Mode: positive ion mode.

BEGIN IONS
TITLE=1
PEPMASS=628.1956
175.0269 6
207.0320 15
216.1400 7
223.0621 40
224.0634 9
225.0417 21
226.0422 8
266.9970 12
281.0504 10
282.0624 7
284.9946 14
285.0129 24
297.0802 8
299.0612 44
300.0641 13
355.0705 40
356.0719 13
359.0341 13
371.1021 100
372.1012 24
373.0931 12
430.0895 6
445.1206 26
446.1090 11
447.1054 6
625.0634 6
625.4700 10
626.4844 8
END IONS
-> Likely siloxane background ion. Estimated probability 0.95. tR 11.5 min.

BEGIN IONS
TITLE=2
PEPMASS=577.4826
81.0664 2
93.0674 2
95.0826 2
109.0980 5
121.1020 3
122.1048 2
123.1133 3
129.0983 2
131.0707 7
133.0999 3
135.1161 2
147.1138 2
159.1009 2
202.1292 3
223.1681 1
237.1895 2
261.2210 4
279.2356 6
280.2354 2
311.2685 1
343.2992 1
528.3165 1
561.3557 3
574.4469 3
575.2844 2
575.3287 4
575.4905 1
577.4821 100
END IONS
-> Ion formula probably C36H65O5+. tR 11.0 min.

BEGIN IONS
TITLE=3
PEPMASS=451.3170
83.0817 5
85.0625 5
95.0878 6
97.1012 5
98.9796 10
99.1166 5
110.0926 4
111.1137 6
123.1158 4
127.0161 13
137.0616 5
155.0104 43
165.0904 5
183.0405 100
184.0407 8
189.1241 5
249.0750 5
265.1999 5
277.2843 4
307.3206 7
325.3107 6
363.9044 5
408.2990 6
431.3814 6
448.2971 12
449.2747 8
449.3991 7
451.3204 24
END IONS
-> Tentatively the lipid LPA O-20:1 (C23H47O6P, [M+H]+). This scan alone may not settle the call. Estimated probability 0.53. tR 11.4 min.
Annotated peaks: 97.1012 C7H13+; 99.1166 C7H15+; 123.1158 C9H15+; 155.0104 C3H8O5P+; 165.0904 C10H13O2+; 183.0405 C5H12O5P+; 451.3204 C23H48O6P+ (precursor)

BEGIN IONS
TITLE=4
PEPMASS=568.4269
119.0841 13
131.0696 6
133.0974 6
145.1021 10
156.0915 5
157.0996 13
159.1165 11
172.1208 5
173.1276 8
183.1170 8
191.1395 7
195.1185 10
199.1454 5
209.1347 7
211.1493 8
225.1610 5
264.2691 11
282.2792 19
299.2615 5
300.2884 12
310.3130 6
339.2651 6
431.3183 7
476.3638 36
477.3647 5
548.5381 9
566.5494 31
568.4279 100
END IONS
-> Low-mass fragments fit 173.1276 C8H17N2O2+, 159.1165 C12H15+, 131.0696 C6H11O3+. Formula: undetermined. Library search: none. tR 11.6 min.

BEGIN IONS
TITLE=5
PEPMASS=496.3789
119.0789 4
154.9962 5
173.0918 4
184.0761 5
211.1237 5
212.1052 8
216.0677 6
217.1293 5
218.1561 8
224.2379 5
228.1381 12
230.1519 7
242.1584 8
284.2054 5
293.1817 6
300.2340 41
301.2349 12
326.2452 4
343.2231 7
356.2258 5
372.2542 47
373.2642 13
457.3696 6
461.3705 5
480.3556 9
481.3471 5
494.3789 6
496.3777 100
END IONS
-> Ion formula probably C32H50NO3+. This scan alone may not settle the call. tR 11.1 min.

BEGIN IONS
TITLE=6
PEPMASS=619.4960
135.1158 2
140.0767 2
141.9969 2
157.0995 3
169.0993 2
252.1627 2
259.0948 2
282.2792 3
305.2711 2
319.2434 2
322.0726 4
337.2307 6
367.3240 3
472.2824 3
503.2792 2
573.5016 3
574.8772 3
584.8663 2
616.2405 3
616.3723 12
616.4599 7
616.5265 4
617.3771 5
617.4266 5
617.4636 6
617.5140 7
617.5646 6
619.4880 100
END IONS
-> Ion formula probably C38H67O6+. This scan alone may not settle the call. tR 11.5 min.

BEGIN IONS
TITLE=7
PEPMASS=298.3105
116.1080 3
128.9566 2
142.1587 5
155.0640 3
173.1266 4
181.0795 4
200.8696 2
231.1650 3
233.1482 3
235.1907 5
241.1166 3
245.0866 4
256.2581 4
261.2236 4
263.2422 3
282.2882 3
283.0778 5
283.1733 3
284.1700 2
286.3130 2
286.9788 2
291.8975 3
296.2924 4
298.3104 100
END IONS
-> Ion formula probably C19H40NO+. tR 10.9 min.

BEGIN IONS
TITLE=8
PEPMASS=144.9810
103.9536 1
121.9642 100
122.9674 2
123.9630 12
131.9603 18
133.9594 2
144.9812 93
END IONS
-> Likely inorganic or metal-containing ion. Estimated probability 0.80. tR 11.0 min.

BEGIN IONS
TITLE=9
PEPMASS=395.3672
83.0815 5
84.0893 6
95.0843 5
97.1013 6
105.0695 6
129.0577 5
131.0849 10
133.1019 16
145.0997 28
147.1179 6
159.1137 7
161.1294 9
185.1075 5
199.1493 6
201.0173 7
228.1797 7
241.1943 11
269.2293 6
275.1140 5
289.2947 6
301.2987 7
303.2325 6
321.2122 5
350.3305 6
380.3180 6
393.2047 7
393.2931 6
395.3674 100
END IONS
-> Ion formula probably C29H47+. tR 11.6 min.

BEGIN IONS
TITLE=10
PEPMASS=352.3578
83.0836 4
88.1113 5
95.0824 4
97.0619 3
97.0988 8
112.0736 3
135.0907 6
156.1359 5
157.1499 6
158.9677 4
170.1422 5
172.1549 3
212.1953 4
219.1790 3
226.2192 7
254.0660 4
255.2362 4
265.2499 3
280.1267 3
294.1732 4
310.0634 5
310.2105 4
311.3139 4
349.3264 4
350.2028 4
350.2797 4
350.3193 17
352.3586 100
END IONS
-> Low-mass fragments fit 135.0907 C8H11N2+, 88.1113 C5H14N+. Formula: undetermined. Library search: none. tR 11.5 min.

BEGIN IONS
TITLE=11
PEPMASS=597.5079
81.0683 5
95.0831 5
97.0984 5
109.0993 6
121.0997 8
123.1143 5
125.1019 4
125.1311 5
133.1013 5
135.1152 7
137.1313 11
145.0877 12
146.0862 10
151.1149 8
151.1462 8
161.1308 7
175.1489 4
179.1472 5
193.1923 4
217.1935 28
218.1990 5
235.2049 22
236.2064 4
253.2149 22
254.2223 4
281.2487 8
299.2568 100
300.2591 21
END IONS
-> Ion formula probably C36H69O6+. This scan alone may not settle the call. Estimated probability 0.80. tR 11.7 min.
Annotated peaks: 121.0997 C9H13+; 125.1311 C9H17+; 133.1013 C10H13+; 135.1152 C10H15+; 137.1313 C10H17+; 161.1308 C12H17+; 217.1935 C16H25+; 235.2049 C16H27O+; 253.2149 C16H29O2+; 299.2568 C18H35O3+

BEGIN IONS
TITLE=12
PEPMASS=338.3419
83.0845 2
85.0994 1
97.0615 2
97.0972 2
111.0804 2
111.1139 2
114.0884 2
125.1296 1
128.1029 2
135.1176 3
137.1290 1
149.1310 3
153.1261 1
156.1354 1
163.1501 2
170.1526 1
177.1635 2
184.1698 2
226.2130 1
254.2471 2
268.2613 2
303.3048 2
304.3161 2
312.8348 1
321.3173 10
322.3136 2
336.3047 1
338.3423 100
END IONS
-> Low-mass fragments fit 111.0804 C7H11O+, 83.0845 C6H11+. Formula: undetermined. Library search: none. tR 11.6 min.

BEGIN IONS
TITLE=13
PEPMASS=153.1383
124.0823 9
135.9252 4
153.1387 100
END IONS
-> Ion formula probably C9H17N2+. This scan alone may not settle the call. tR 11.0 min.

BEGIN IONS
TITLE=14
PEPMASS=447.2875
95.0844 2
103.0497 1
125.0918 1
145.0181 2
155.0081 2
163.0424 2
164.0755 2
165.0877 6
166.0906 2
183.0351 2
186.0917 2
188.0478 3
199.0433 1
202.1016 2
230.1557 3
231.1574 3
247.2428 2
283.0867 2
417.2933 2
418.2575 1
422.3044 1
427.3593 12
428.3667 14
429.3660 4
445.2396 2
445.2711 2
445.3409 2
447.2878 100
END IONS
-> Low-mass fragments fit 103.0497 C3H7N2O2+, 95.0844 C7H11+. Formula: undetermined. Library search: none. tR 11.2 min.

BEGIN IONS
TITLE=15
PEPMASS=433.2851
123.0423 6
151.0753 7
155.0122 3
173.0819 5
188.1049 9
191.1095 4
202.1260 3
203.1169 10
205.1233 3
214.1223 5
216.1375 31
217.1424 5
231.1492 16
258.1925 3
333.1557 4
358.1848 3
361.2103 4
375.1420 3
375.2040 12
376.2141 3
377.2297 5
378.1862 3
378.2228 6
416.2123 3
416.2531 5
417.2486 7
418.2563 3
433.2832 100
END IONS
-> Likely formula C28H36N2O2 ([M+H]+, ion C28H37N2O2+). tR 10.9 min.

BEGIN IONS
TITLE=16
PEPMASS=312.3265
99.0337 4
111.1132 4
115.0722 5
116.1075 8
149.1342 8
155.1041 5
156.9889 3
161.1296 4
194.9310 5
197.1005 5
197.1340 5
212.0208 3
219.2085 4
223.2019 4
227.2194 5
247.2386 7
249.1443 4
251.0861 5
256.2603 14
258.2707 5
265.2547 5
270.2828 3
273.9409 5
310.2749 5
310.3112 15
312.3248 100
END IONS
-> Ion formula C20H42NO+; adduct and structure open. This scan alone may not settle the call. tR 11.0 min.

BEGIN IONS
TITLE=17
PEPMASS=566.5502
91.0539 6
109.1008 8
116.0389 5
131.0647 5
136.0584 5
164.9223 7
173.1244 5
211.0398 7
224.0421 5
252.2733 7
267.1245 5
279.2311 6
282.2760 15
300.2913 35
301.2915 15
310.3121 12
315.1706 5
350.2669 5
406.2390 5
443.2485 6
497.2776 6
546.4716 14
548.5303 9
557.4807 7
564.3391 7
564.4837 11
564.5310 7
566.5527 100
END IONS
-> Low-mass fragments fit 109.1008 C8H13+, 91.0539 C7H7+. Commonly read as 91.0539 (benzyl or tropylium), though other structures fit. Formula: undetermined. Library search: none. tR 11.5 min.

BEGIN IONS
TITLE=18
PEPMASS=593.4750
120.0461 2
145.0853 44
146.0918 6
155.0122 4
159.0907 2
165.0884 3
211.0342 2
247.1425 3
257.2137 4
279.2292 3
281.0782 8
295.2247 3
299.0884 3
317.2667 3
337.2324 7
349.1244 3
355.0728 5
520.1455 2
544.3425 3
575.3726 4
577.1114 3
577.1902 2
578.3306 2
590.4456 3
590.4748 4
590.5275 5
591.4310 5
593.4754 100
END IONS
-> Low-mass fragments fit 159.0907 C10H11N2+, 146.0918 C5H12N3O2+, 145.0853 C7H13O3+. Formula: undetermined. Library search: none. tR 11.4 min.

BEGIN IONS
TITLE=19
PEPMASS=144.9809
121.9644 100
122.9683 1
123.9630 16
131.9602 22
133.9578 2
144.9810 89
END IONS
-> Likely inorganic or metal-containing ion. Estimated probability 0.80. tR 11.5 min.

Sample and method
Sample origin: Mus musculus
Acquired on: maXis
Preparation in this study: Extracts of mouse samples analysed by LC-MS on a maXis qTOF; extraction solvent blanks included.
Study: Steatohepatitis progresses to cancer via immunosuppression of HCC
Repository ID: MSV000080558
